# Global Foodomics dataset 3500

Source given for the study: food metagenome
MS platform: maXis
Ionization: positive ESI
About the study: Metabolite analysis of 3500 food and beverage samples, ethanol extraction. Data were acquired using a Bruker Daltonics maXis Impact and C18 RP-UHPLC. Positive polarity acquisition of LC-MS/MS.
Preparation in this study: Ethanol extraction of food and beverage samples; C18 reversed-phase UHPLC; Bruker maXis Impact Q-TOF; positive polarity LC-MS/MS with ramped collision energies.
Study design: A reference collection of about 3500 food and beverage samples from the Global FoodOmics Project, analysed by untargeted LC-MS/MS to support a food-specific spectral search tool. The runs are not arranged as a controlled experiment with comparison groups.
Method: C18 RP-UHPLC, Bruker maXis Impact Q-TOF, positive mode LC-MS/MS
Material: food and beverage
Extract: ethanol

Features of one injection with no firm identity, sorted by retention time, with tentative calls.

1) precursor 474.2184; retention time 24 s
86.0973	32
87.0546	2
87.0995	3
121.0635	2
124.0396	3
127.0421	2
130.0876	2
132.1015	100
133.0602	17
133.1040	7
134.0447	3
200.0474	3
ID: Ion formula C19H32N5O9+; adduct and structure open. Class: Polypeptides. This scan alone may not settle the call. Estimated probability 0.92.

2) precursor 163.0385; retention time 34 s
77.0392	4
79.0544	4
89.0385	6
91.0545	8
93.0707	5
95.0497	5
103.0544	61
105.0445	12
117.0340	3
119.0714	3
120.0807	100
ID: By mass alone: 105.0445 C6H5N2+, 103.0544 C8H7+, 95.0497 C6H7O+, 91.0545 C7H7+, 89.0385 C7H5+. Formula: undetermined. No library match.

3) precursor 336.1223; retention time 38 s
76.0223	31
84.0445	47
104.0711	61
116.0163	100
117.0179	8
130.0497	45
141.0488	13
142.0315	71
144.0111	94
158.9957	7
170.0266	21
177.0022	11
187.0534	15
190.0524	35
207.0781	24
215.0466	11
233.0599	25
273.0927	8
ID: Mass differences fit C5H7NO3 to 207.0781. Assigned ions: 144.0111 C5H6NO2S+, 116.0163 C4H6NOS+. Likely Glutathione ethyl ester, CCOC(=O)CNC(=O)C(CS)NC(=O)CCC(N)C(=O)O or a close isomer (C12H21N3O6S, [M+H]+). Class: Carboxylic acids and derivatives. Estimated probability 0.77.
Chance of each structure for C12H21N3O6S [M+H]+: Glutathione ethyl ester, CCOC(=O)CNC(=O)C(CS)NC(=O)CCC(N)C(=O)O 0.77 | not listed 0.23

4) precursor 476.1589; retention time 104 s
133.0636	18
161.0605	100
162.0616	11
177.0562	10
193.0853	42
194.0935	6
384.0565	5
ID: Fragments: 193.0853 C11H13O3+, 133.0636 C9H9O+. Tentative composition C20H30NO10S+.

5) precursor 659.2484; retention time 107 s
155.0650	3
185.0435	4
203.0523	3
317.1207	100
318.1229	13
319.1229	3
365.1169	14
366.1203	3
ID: C28H44NaO16+; most likely C28H44O16 as [M+Na]+. No structure assigned. Estimated probability 0.80.

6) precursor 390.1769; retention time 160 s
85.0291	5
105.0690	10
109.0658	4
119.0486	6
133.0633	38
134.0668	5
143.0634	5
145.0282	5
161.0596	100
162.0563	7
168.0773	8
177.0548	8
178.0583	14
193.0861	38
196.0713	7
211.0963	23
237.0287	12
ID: Fragment formulas: 211.0963 C11H15O4+, 193.0861 C11H13O3+, 161.0596 C10H9O2+, 105.0690 C8H9+. Likely Syringin, COc1cc(C=CCO)cc(OC)c1OC1OC(CO)C(O)C(O)C1O or a close isomer (C17H24O9, [M+NH4]+). Class: Organooxygen compounds. Estimated probability 0.82.
Chance of each structure for C17H24O9 [M+NH4]+: Syringin, COc1cc(C=CCO)cc(OC)c1OC1OC(CO)C(O)C(O)C1O 0.82 | Isosyringin, COc1cc(C=CCOC2OC(CO)C(O)C(O)C2O)cc(OC)c1O 0.03 | not listed 0.15

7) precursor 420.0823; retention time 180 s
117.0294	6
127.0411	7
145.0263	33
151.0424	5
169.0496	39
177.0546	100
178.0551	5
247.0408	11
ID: Formula candidates: C19H13F3N3O5+ 0.48. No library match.

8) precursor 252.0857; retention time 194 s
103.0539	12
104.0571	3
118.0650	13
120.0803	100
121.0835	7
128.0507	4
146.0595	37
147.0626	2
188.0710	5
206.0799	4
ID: Fragments: 206.0799 C11H12NO3+, 188.0710 C11H10NO2+, 146.0595 C9H8NO+, 120.0803 C8H10N+, 118.0650 C8H8N+, 103.0539 C8H7+. Tentatively n-carboxyacetyl-d-phenylalanine, O=C(O)CC(=O)NC(Cc1ccccc1)C(=O)O (C12H13NO5, [M+H]+). Estimated probability 0.52.
Chance of each structure for C12H13NO5 [M+H]+: n-carboxyacetyl-d-phenylalanine, O=C(O)CC(=O)NC(Cc1ccccc1)C(=O)O 0.52 | not listed 0.48

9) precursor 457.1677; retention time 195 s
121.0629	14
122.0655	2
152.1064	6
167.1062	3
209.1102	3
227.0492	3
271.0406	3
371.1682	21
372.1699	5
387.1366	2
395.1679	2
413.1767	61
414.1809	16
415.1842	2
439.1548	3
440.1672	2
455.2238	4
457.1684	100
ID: Mass differences fit CO2 to 413.1767, C3H2O3 to 371.1682. Fragment formulas: 413.1767 C18H30NaO9+, 121.0629 C6H10NaO+. C19H30NaO11+; most likely C19H30O11 as [M+Na]+. No structure assigned. Estimated probability 0.86.

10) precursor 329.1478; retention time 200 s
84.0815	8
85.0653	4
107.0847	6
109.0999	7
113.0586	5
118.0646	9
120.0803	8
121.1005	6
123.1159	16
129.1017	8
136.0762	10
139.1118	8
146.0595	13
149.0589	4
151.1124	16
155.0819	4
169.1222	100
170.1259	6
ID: By mass alone: 169.1222 C10H17O2+, 139.1118 C9H15O+, 136.0762 C8H10NO+, 123.1159 C9H15+, 121.1005 C9H13+, 120.0803 C8H10N+, 118.0646 C8H8N+, 107.0847 C8H11+. Formula: undetermined. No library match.

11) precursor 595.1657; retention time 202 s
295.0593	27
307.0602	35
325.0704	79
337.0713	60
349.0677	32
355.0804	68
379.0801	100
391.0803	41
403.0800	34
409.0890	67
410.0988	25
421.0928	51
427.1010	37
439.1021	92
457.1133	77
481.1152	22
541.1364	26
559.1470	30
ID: Ion formula C27H31O15+; adduct and structure open.

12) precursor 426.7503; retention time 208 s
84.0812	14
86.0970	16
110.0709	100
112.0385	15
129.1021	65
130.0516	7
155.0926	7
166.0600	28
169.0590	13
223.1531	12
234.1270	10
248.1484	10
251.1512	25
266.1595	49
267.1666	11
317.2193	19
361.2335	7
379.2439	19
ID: By mass alone: 129.1021 C6H13N2O+, 112.0385 C5H6NO2+, 110.0709 C5H8N3+, 86.0970 C5H12N+, 84.0812 C5H10N+. Commonly read as 110.0709 (histidine immonium), 86.0970 (leucine or isoleucine immonium), though other structures fit. Formula: undetermined. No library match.

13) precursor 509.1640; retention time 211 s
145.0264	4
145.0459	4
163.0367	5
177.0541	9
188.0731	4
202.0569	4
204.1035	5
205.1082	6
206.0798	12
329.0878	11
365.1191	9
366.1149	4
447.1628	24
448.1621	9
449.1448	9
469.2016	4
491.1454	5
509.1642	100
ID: Formula: undetermined. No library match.

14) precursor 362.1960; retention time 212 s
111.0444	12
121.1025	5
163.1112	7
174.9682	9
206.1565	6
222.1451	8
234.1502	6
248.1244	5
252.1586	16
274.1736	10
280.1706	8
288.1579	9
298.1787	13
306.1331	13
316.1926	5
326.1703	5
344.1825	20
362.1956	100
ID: Mass differences fit C4H8 to 306.1331, CH2O2 + H2O to 298.1787. By mass alone: 111.0444 C6H7O2+. Formula: undetermined. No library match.

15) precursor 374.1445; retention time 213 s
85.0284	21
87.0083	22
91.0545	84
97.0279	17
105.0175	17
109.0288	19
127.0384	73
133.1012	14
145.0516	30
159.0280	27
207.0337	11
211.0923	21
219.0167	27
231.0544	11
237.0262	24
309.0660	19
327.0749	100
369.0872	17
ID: Main product ions: 159.0280 C6H7O5+, 127.0384 C6H7O3+, 91.0545 C7H7+, 87.0083 C3H3O3+. Ion formula C16H24NO9+; adduct and structure open. Estimated probability 1.00.

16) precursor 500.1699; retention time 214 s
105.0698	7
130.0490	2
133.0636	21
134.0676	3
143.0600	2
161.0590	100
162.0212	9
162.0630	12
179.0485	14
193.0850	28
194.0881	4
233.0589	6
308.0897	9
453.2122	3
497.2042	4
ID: Fragment formulas: 193.0850 C11H13O3+, 162.0212 C5H8NO3S+, 161.0590 C10H9O2+, 133.0636 C9H9O+. [M+H]+ of C21H29N3O9S; a weak lead is S-sinapylglutathione, COc1cc(C=CCSCC(NC(=O)CCC(N)C(=O)O)C(=O)NCC(=O)O)cc(OC)c1O or something close to it. Class: Carboxylic acids and derivatives. Estimated probability 0.50.
Chance of each structure for C21H29N3O9S [M+H]+: S-sinapylglutathione, COc1cc(C=CCSCC(NC(=O)CCC(N)C(=O)O)C(=O)NCC(=O)O)cc(OC)c1O 0.43 | sinapyl-glutathione, COc1cc(C=CCNC(CCC(=O)NC(CS)C(=O)NCC(=O)O)C(=O)O)cc(OC)c1O 0.06 | not listed 0.51

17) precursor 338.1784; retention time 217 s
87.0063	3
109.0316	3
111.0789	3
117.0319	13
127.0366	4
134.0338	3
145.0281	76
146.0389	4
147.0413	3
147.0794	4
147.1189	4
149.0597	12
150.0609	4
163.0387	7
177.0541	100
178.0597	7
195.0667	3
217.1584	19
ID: Ion formula C18H28NO3S+; adduct and structure open. This scan alone may not settle the call. Estimated probability 0.95.

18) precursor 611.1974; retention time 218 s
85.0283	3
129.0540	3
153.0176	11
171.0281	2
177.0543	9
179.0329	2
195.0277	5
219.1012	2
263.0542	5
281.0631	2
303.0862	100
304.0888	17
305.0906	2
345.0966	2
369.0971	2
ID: Fragment formulas: 303.0862 C16H15O6+, 177.0543 C10H9O3+, 153.0176 C7H5O4+. [M+H]+ of C28H34O15; a weak lead is Hesperidin, COc1ccc(C2CC(=O)c3c(O)cc(OC4OC(COC5OC(C)C(O)C(O)C5O)C(O)C(O)C4O)cc3O2)cc1O or something close to it. Class: Flavonoids. Estimated probability 0.52.
Chance of each structure for C28H34O15 [M+H]+: Hesperidin, COc1ccc(C2CC(=O)c3c(O)cc(OC4OC(COC5OC(C)C(O)C(O)C5O)C(O)C(O)C4O)cc3O2)cc1O 0.52 | Neohesperidin, COc1ccc(C2CC(=O)c3c(O)cc(OC4OC(CO)C(O)C(O)C4OC4OC(C)C(O)C(O)C4O)cc3O2)cc1O 0.15 | not listed 0.33

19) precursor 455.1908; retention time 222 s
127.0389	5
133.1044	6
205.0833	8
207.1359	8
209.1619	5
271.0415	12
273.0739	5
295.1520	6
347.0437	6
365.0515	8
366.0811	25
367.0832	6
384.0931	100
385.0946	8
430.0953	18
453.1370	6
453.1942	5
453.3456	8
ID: Ion formula C22H31O10+; adduct and structure open. This ion alone may not settle the call. Some main peaks are unassigned, so the spectrum may be mixed.

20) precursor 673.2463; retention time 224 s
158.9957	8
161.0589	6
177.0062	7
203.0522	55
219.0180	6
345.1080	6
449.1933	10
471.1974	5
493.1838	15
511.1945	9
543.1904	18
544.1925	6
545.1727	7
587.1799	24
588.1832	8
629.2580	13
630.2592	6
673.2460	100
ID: Mass differences fit C6H10O5 to 511.1945, C6H12O6 to 493.1838. [M+Na]+ of C32H42O14; a weak lead is CC1(C)OC2CC(=O)OCC23C1CC(=O)C1(C)C3CCC(C)(C(OC2OC(CO)C(O)C(O)C2O)c2ccoc2)C12OC2C(=O)O or something close to it. Estimated probability 0.52.
Chance of each structure for C32H42O14 [M+Na]+: CC1(C)OC2CC(=O)OCC23C1CC(=O)C1(C)C3CCC(C)(C(OC2OC(CO)C(O)C(O)C2O)c2ccoc2)C12OC2C(=O)O 0.52 | Ichangin 4-glucoside, CC(C)(O)C1CC(=O)C2(C)C(CCC3(C)C(c4ccoc4)OC(=O)C4OC432)C12COC(=O)CC2OC1OC(CO)C(O)C(O)C1O 0.05 | not listed 0.43

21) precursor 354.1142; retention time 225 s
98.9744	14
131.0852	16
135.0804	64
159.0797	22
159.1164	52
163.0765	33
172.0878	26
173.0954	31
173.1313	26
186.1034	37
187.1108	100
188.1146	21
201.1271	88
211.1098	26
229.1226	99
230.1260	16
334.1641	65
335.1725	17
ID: By mass alone: 173.1313 C13H17+, 159.1164 C12H15+, 135.0804 C9H11O+, 131.0852 C10H11+. Formula: undetermined. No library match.

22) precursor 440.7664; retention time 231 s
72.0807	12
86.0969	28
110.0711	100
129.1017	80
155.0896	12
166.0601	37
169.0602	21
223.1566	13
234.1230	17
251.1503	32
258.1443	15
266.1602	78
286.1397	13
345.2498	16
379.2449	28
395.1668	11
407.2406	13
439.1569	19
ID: By mass alone: 169.0602 C7H9N2O3+, 86.0969 C5H12N+, 72.0807 C4H10N+. Commonly read as 86.0969 (leucine or isoleucine immonium), though other structures fit. Formula: undetermined. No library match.

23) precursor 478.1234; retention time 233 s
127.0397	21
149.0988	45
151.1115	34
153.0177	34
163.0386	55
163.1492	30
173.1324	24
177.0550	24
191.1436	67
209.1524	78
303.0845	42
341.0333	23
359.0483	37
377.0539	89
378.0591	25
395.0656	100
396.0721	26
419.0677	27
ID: By mass alone: 173.1324 C13H17+, 151.1115 C10H15O+. Formula candidates: C26H25NO4PS+ 0.16. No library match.

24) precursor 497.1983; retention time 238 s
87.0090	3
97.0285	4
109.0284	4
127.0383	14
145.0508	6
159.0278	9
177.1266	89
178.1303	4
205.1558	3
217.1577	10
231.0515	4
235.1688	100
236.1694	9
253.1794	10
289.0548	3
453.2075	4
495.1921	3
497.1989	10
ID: C22H34NaO11+; most likely C22H34O11 as [M+Na]+. No structure assigned. This scan alone may not settle the call. Estimated probability 0.87.

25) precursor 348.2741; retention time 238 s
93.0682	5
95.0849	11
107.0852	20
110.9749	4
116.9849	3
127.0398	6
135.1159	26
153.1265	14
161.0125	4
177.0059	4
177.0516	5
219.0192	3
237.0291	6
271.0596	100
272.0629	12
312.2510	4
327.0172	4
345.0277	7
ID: By mass alone: 135.1159 C10H15+, 107.0852 C8H11+, 95.0849 C7H11+. Formula: undetermined. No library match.
